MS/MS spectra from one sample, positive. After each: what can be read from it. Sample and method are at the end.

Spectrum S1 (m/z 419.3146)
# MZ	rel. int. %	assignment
383.2312	23
149.0233	64	C8H5O3+
133.0847	14
72.0896	35
71.0846	100	C5H11+
58.0721	46
Assignment: Ion C26H43O4+, likely [M+H]+ of C26H42O4; structure open. Class: Benzene and substituted derivatives. tR 687 s.
Ranked candidates for C26H42O4 [M+H]+: Diisononyl phthalate, CC(C)CCCCCCOC(=O)c1ccccc1C(=O)OCCCCCCC(C)C (0.30); Octyl decyl phthalate, CCCCCCCCCCOC(=O)c1ccccc1C(=O)OCCCCCCCC (0.04); other (0.66)

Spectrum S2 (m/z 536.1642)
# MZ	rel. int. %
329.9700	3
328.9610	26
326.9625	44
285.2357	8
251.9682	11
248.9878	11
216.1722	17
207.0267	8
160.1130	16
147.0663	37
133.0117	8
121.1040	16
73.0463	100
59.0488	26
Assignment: Likely siloxane background ion. This scan alone may not settle the call. tR 650 s.

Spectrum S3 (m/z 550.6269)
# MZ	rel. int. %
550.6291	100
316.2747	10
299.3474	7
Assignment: Ion formula C38H80N+; adduct and structure open. This scan alone may not settle the call. tR 689 s.

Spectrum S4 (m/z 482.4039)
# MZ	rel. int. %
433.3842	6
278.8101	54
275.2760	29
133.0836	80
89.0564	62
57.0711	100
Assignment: Ion formula C25H56NO7+; adduct and structure open. This scan alone may not settle the call. Much of the strong signal is not assigned to this ion. tR 666 s.

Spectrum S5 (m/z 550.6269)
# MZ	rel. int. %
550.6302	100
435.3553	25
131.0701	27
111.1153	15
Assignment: Ion formula probably C38H80N+. tR 690 s.

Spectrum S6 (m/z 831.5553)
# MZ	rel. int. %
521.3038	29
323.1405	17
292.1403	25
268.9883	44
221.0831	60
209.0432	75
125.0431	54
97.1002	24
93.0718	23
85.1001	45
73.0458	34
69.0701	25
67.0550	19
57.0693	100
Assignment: Fragments with one fitting formula: 69.0701 C5H9+, 67.0550 C5H7+, 57.0693 C4H9+. tR 660 s.

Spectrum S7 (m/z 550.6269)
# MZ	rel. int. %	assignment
550.6274	82	C38H80N+ (precursor)
410.0227	6
264.2662	57
97.1020	19	C7H13+
85.1005	48	C6H13+
55.0538	100	C4H7+
Assignment: Ion formula probably C38H80N+. tR 663 s.

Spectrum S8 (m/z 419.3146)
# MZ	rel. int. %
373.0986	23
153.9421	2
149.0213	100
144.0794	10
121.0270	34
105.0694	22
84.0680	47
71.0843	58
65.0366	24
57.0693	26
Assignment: Ion formula C26H43O4+; adduct and structure open. This scan alone may not settle the call. Much of the strong signal is not assigned to this ion. tR 642 s.

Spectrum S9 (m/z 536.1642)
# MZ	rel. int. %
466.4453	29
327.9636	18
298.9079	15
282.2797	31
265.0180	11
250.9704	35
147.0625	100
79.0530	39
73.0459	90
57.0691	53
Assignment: Likely siloxane background ion. This scan alone may not settle the call. tR 650 s.

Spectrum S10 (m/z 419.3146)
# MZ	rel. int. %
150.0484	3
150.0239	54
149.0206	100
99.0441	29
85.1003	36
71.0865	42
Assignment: Ion formula C26H43O4+; adduct and structure open. This scan alone may not settle the call. Much of the strong signal is not assigned to this ion. tR 645 s.

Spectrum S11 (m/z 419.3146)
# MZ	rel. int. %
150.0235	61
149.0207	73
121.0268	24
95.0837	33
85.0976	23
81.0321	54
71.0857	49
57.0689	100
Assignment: Ion formula C26H43O4+; adduct and structure open. This scan alone may not settle the call. Much of the strong signal is not assigned to this ion. tR 640 s.

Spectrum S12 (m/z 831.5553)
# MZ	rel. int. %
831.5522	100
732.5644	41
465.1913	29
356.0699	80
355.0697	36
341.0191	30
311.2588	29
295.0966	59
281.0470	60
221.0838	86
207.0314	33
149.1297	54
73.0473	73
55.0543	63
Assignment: Fragments with one fitting formula: 55.0543 C4H7+. tR 655 s.

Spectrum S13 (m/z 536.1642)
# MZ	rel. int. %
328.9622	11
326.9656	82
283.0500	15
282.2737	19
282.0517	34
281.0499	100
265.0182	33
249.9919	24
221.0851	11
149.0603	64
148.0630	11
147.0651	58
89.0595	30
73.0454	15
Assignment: Likely siloxane background ion. tR 649 s.

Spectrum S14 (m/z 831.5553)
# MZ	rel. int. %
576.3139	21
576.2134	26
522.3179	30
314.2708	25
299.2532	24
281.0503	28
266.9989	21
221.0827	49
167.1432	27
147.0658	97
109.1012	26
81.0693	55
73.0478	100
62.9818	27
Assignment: Fragments with one fitting formula: 167.1432 C11H19O+, 109.1012 C8H13+, 81.0693 C6H9+. tR 656 s.

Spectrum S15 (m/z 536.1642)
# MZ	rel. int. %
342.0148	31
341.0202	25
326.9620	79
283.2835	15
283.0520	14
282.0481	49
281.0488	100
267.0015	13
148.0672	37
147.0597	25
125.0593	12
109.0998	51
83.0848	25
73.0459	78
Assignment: Likely siloxane background ion. This scan alone may not settle the call. tR 650 s.

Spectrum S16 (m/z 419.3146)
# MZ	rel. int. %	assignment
93.0573	2
93.0331	71	C6H5O+
71.0848	100	C5H11+
57.0707	45	C4H9+
Assignment: Ion C26H43O4+, likely [M+H]+ of C26H42O4; structure open. tR 675 s.
Ranked candidates for C26H42O4 [M+H]+: Diisononyl phthalate, CC(C)CCCCCCOC(=O)c1ccccc1C(=O)OCCCCCCC(C)C (0.30); Bis(3,5,5-trimethylhexyl) phthalate, CC(CCOC(=O)c1ccccc1C(=O)OCCC(C)CC(C)(C)C)CC(C)(C)C (0.06); CC(C)CCCCCCCOC(=O)c1ccccc1C(=O)OCCCCCC(C)C (0.03); other (0.61)

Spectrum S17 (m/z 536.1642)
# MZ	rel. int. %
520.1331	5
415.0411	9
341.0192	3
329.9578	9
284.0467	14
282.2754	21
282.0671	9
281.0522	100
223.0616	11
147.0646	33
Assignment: Likely siloxane background ion. This scan alone may not settle the call. tR 650 s.

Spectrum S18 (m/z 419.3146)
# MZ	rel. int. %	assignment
342.0628	5
149.0201	16
79.0534	22	C6H7+
57.0701	100	C4H9+
Assignment: Tentatively Diisononyl phthalate, CC(C)CCCCCCOC(=O)c1ccccc1C(=O)OCCCCCCC(C)C or a related isomer (C26H42O4, [M+H]+). tR 642 s.
Ranked candidates for C26H42O4 [M+H]+: Diisononyl phthalate, CC(C)CCCCCCOC(=O)c1ccccc1C(=O)OCCCCCCC(C)C (0.48); Bis(3,5,5-trimethylhexyl) phthalate, CC(CCOC(=O)c1ccccc1C(=O)OCCC(C)CC(C)(C)C)CC(C)(C)C (0.10); other (0.42)

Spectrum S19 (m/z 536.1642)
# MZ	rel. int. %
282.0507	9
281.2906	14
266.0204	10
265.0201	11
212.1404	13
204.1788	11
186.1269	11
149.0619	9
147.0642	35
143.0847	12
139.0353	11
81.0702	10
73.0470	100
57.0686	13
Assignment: Likely siloxane background ion. This scan alone may not settle the call. tR 649 s.

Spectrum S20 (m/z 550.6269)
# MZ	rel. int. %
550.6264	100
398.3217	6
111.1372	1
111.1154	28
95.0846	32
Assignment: Ion formula probably C38H80N+. tR 683 s.

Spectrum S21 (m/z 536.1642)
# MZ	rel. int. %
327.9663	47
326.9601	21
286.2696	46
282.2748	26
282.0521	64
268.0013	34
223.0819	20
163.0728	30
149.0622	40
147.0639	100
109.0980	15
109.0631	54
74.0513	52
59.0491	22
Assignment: Likely siloxane background ion. This scan alone may not settle the call. tR 650 s.

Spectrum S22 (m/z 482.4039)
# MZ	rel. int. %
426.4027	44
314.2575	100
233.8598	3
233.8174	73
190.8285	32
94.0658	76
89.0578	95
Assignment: Ion formula probably C25H56NO7+. This scan alone may not settle the call. Much of the strong signal is not assigned to this ion. tR 671 s.

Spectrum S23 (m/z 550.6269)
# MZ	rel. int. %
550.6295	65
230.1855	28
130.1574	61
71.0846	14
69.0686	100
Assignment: Ion formula probably C38H80N+. tR 641 s.

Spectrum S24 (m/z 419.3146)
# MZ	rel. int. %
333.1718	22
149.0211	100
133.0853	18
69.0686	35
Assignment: Ion C26H43O4+, likely [M+H]+ of C26H42O4; structure open. Much of the strong signal is not assigned to this ion. tR 661 s.

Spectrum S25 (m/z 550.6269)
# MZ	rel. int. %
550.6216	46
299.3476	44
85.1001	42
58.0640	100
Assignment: Ion formula probably C38H80N+. tR 670 s.

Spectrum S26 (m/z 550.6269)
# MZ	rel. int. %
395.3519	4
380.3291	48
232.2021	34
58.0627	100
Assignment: Ion formula probably C38H80N+. Much of the strong signal is not assigned to this ion. tR 664 s.

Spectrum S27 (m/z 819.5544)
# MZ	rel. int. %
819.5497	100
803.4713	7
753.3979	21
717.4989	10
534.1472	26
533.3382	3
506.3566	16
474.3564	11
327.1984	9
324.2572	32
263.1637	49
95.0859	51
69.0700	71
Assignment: Fragments with one fitting formula: 95.0859 C7H11+, 69.0700 C5H9+. tR 675 s.

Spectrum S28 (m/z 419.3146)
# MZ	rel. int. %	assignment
270.2387	26
149.0225	77	C8H5O3+
142.1217	17
90.0619	65
85.1007	100	C6H13+
Assignment: Ion formula probably C26H43O4+. tR 651 s.
Ranked candidates for C26H42O4 [M+H]+: Octyl decyl phthalate, CCCCCCCCCCOC(=O)c1ccccc1C(=O)OCCCCCCCC (0.19); Diisononyl phthalate, CC(C)CCCCCCOC(=O)c1ccccc1C(=O)OCCCCCCC(C)C (0.07); Dinonyl phthalate, CCCCCCCCCOC(=O)c1ccccc1C(=O)OCCCCCCCCC (0.04); bis(2-ethylheptyl) benzene-1,2-dicarboxylate, CCCCCC(CC)COC(=O)c1ccccc1C(=O)OCC(CC)CCCCC (0.04); other (0.66)

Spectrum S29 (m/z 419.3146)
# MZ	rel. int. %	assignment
158.9146	5
93.0335	76	C6H5O+
74.0938	100
71.0862	52	C5H11+
68.0578	23
Assignment: Ion formula probably C26H43O4+. tR 669 s.
Ranked candidates for C26H42O4 [M+H]+: Diisononyl phthalate, CC(C)CCCCCCOC(=O)c1ccccc1C(=O)OCCCCCCC(C)C (0.37); other (0.63)

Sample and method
Species: Tunicata
MS platform: 6545 Q-TOF LC/MS
Preparation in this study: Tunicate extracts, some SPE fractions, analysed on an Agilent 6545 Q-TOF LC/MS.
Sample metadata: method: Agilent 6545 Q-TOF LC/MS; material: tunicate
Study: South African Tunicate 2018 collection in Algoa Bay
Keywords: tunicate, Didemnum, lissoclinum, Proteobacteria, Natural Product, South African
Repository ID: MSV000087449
